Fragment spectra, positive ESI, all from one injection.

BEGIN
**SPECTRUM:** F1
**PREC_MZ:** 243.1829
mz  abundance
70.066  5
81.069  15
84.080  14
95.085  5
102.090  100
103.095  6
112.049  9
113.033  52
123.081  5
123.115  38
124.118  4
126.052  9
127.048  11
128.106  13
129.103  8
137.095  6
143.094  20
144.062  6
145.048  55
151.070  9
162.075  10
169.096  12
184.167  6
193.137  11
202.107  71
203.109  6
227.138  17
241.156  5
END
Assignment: Low-mass fragments fit 123.115 C9H15+, 95.085 C7H11+, 84.080 C5H10N+, 81.069 C6H9+. RT = 15 s

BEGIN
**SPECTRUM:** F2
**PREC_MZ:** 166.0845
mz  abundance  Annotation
77.038  10  C6H5+ phenyl
79.053  7  C6H7+ (*c1ccccc1)
84.960  6
93.070  6  C7H9+ (*Cc1ccccc1)
95.049  6  C6H7O+ (C3H5NO lost)
103.053  100  C8H7+ (CH5NO2 lost)
105.042  14
107.049  6  C7H7O+ (C2H5NO lost)
117.067  5
120.079  85  C8H10N+ phenylalanine immonium
121.081  13
124.083  5
138.052  11
END
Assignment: Likely Phenylalanine, NC(Cc1ccccc1)C(=O)O (C9H11NO2, [M+H]+). RT = 31 s.
Structure candidates for C9H11NO2 [M+H]+, most likely first: Phenylalanine, NC(Cc1ccccc1)C(=O)O, p=0.82 | something else, p=0.18

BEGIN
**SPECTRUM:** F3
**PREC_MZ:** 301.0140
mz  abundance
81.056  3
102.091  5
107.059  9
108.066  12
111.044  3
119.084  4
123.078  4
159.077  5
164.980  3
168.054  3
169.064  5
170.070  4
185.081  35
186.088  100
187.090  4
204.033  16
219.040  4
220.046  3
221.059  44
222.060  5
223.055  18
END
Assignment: Unassigned. RT = 45 s

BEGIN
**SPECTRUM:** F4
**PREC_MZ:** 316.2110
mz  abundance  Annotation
67.054  2
81.069  4  C6H9+
84.079  4
85.065  6  C5H9O+
97.064  2
99.043  20  C5H7O2+
100.045  3
102.088  10
105.031  6
115.037  19
116.042  4
119.090  3
123.080  4  C8H11O+
123.115  7
126.053  9
128.107  3
130.159  5  C8H20N+
144.064  6  C6H10NO3+
149.059  10  C9H9O2+
149.095  2
159.063  63  C7H11O4+
160.069  4
176.091  24  C7H14NO4+
209.022  2
216.122  100  C10H18NO4+
217.126  14
260.147  3
316.211  24  C16H30NO5+ (precursor)
END
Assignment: [M+H]+ of C16H29NO5; best candidate, uncertain: COC(=O)CCC(=O)OCCN1C(C)(C)CC(O)CC1(C)C. RT = 87 s.
Structure candidates for C16H29NO5 [M+H]+, most likely first: COC(=O)CCC(=O)OCCN1C(C)(C)CC(O)CC1(C)C, p=0.53 | C=C(CC(=O)OC)OOCCN1C(C)(C)CC(O)CC1(C)C, p=0.06 | COC(=O)CCC(=O)OCCN1C(C)(C)CCC(O)C1(C)C, p=0.03 | something else, p=0.38

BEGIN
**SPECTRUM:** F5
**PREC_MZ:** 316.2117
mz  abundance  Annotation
81.069  10  C6H9+
84.080  11  C5H10N+
95.084  6  C7H11+
102.090  100  C5H12NO+
103.090  5
105.032  4  C7H5O+
115.037  11  C5H7O3+
123.080  3
123.115  24  C9H15+
124.118  2
128.104  6
149.059  6  C9H9O2+
189.016  3
207.030  2
316.211  15  C16H30NO5+ (precursor)
END
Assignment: Likely formula C16H29NO5 ([M+H]+, ion C16H30NO5+). RT = 135 s.
Structure candidates for C16H29NO5 [M+H]+, most likely first: COC(=O)CCC(=O)OCCN1C(C)(C)CC(O)CC1(C)C, p=0.11 | CC1(C)CC(OC(=O)CCCC(=O)O)CC(C)(C)N1CCO (in silico), p=0.03 | COC(=O)CCC(=O)OC1CC(C)(C)N(CCO)C(C)(C)C1 (in silico), p=0.03 | something else, p=0.83

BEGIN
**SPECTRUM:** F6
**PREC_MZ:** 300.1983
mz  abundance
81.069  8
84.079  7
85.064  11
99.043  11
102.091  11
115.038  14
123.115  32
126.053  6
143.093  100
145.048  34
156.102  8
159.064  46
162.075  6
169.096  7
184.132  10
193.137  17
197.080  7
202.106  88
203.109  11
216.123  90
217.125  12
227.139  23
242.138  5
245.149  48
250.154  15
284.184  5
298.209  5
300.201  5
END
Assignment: Low-mass fragments fit 84.079 C5H10N+, 81.069 C6H9+. RT = 153 s

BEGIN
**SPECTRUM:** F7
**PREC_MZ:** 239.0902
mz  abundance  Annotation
68.997  7  C3HO2+
69.033  19  C4H5O+
83.010  23
95.046  10
97.026  16
99.042  16
111.042  20
121.026  16  C7H5O2+
122.082  6
123.043  19
123.088  19
125.021  79
135.077  9
136.097  8
137.094  6  C9H13O+
139.039  41  C7H7O3+
141.053  97  C7H9O3+ (C5H6O2 lost)
149.020  12
149.107  13
151.073  7
161.096  8
163.037  6  C9H7O3+ (C3H8O2 lost)
167.032  100  C8H7O4+ (C4H8O lost)
168.036  10
177.018  9  C9H5O4+ (C3H10O lost)
179.070  9
193.134  36
197.081  39
END
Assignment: Likely formula C12H14O5 ([M+H]+, ion C12H15O5+). This scan alone may not settle the call. RT = 159 s

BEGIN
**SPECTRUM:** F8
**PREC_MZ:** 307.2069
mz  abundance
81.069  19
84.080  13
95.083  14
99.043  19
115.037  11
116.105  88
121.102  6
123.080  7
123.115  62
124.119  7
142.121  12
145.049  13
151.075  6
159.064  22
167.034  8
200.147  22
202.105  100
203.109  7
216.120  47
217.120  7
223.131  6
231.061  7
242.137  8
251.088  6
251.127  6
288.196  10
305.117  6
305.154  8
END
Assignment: Low-mass fragments fit 123.080 C8H11O+, 84.080 C5H10N+, 81.069 C6H9+. RT = 166 s

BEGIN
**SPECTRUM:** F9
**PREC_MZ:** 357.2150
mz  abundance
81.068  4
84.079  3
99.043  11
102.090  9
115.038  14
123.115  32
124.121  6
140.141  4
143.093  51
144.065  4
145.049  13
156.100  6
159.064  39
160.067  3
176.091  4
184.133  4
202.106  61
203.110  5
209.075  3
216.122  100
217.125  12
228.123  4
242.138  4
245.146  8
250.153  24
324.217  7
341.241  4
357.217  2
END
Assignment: Likely magnesium adduct ion: MgC17H34N2O2Cl+. RT = 176 s

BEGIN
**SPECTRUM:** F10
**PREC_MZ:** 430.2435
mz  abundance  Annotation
81.068  4
84.079  3
99.043  6  C5H7O2+
102.091  6  C5H12NO+
115.038  13  C5H7O3+ (*C(=O)CCC(=O)OC)
123.115  19  C9H15+
159.063  36  C7H11O4+ (*CCOC(=O)CCC(=O)OC)
160.067  3
176.090  3
216.122  100  C10H18NO4+
217.126  10
242.139  5
430.245  7
END
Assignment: Likely COC(=O)CCC(=O)OCCN1C(C)(C)CC(OC(=O)CCC(=O)OC)CC1(C)C (C21H35NO8, [M+H]+). RT = 178 s.
Structure candidates for C21H35NO8 [M+H]+, most likely first: COC(=O)CCC(=O)OCCN1C(C)(C)CC(OC(=O)CCC(=O)OC)CC1(C)C, p=0.78 | something else, p=0.22

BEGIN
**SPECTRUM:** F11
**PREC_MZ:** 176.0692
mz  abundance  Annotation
103.052  16  C8H7+ (C2H3NO2 lost)
104.055  3
105.043  4
130.063  100  C9H8N+ indolylmethyl (quinolinium)
131.068  12
END
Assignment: Likely Indole-3-acetic acid, O=C(O)Cc1c[nH]c2ccccc12 (C10H9NO2, [M+H]+). Class: Indoles and derivatives. RT = 184 s.
Structure candidates for C10H9NO2 [M+H]+, most likely first: Indole-3-acetic acid, O=C(O)Cc1c[nH]c2ccccc12, p=0.71 | something else, p=0.29

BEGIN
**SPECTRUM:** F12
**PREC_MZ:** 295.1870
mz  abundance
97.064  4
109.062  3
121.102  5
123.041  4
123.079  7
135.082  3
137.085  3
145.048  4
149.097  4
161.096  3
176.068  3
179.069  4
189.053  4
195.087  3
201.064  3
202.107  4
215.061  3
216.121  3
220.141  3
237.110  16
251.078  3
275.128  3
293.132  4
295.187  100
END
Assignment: Best ion formula, uncertain: C15H28NaO4+. This ion alone may not settle the call. RT = 188 s

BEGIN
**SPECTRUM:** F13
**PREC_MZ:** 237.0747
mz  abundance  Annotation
99.042  15  C5H7O2+
105.068  19  C8H9+
107.085  11  C8H11+
109.099  14
115.053  11  C9H7+
121.027  100  C7H5O2+
121.064  26  C8H9O+
123.042  12
123.079  19  C8H11O+
133.100  21
141.052  34
145.063  14  C10H9O+ (C2H4O4 lost)
147.079  13  C10H11O+ (C2H2O4 lost)
151.049  15
161.058  16  C10H9O2+ (C2H4O3 lost)
163.038  74  C9H7O3+ (C3H6O2 lost)
163.076  37
167.035  13
168.075  18
173.062  12
176.085  13
177.017  70  C9H5O4+ (C3H8O lost)
177.091  13
180.075  24
191.031  12
191.066  12
191.104  24
219.065  15  C12H11O4+ (H2O lost)
END
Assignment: [M+H]+ of C12H12O5; best candidate, uncertain: Orthosporin, CC(O)Cc1cc2cc(O)cc(O)c2c(=O)o1. RT = 191 s.
Structure candidates for C12H12O5 [M+H]+, most likely first: Orthosporin, CC(O)Cc1cc2cc(O)cc(O)c2c(=O)o1, p=0.62 | something else, p=0.38

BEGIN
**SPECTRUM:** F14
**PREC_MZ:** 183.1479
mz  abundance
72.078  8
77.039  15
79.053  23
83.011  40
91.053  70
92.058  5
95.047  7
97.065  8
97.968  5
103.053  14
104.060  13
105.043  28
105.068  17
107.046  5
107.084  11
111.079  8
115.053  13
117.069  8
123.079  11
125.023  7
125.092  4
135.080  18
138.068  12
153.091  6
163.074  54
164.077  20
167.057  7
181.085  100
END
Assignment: The ion is C10H19N2O+. This scan alone may not settle the call. Much of the strong signal is not assigned to this ion. RT = 197 s

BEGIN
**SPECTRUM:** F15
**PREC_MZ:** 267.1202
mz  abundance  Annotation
79.054  12  C6H7+
91.054  10  C7H7+
93.068  7
95.085  7  C7H11+
97.063  15  C6H9O+
105.067  9
107.085  14  C8H11+
119.085  15  C9H11+
121.099  14  C9H13+
123.079  13  C8H11O+
125.058  7  C7H9O2+
133.101  21  C10H13+
135.079  9  C9H11O+
135.117  12  C10H15+
145.101  25
157.101  9
159.114  13
163.073  100  C8H12NaO2+
165.094  6
173.138  9
175.151  6
177.091  11  C11H13O2+ (CH7NaO3 lost)
179.067  9  C8H12NaO3+ (C4H8O2 lost)
179.101  8
205.085  7
209.077  8  C9H14NaO4+ (C3H6O lost)
221.151  7
265.107  10
END
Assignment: Best ion formula, uncertain: C12H20NaO5+. RT = 199 s

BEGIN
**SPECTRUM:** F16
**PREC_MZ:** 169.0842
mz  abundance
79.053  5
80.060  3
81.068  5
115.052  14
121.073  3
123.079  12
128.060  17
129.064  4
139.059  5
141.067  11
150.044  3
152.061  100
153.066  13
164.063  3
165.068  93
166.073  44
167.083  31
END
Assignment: Neutral losses: CH2O2 to 123.079, 3 H2O to 115.052. RT = 201 s

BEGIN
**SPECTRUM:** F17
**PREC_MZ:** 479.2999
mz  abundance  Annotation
85.063  22  C5H9O+
113.058  31  C6H9O2+
157.099  20
159.079  43  C11H11O+
159.115  17  C12H15+
161.094  19  C11H13O+
169.099  16  C13H13+
171.114  25
173.094  30  C12H13O+
187.110  17  C13H15O+
191.105  20  C12H15O2+
197.131  16  C15H17+
199.146  17  C15H19+
223.147  26  C17H19+
253.195  57  C19H25+
265.158  38
283.168  100
284.172  28
295.206  19
301.179  92  C19H25O3+
302.181  17
313.215  55  C21H29O2+
314.220  15
403.250  27
425.272  18
443.277  18  C27H39O5+ (2 H2O lost)
461.289  83
462.295  19
END
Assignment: Likely formula C27H42O7 ([M+H]+, ion C27H43O7+). RT = 210 s

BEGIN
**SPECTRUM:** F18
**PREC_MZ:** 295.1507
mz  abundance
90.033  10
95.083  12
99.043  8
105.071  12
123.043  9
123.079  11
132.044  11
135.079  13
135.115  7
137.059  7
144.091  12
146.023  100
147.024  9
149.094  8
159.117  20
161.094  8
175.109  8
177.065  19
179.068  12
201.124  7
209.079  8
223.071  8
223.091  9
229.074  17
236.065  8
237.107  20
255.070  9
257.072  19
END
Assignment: Low-mass fragments fit 135.115 C10H15+, 90.033 C6H4N+. RT = 211 s

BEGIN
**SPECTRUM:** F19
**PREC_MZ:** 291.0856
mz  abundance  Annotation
123.077  11
127.037  14  C6H7O3+
149.021  9
151.037  9  C8H7O3+
159.078  14  C11H11O+
165.018  15  C8H5O4+
169.066  13
177.017  14  C9H5O4+
184.049  10  C12H8O2+•
187.074  21  C12H11O2+
197.058  32  C13H9O2+ (C2H6O4 lost)
199.074  65  C13H11O2+ (C2H4O4 lost)
203.070  10
215.069  36  C13H11O3+ (C2H4O3 lost)
217.083  10  C13H13O3+ (C2H2O3 lost)
225.054  39  C14H9O3+ (CH6O3 lost)
227.070  63
228.072  10
229.051  14
230.055  11  C13H10O4+•
243.064  49  C14H11O4+ (CH4O2 lost)
244.067  9
245.078  16  C14H13O4+ (CH2O2 lost)
255.066  66
256.065  14
271.060  100
272.062  15
273.075  28  C15H13O5+ (H2O lost)
END
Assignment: Likely formula C15H14O6 ([M+H]+, ion C15H15O6+). RT = 212 s

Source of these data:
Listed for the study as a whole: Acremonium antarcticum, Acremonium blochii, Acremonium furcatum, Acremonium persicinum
MS platform: impact HD
Preparation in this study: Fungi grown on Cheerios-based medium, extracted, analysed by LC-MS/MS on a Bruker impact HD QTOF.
Medium: Cheerios-based medium
Method: LC-MS/MS, Bruker impact HD
Data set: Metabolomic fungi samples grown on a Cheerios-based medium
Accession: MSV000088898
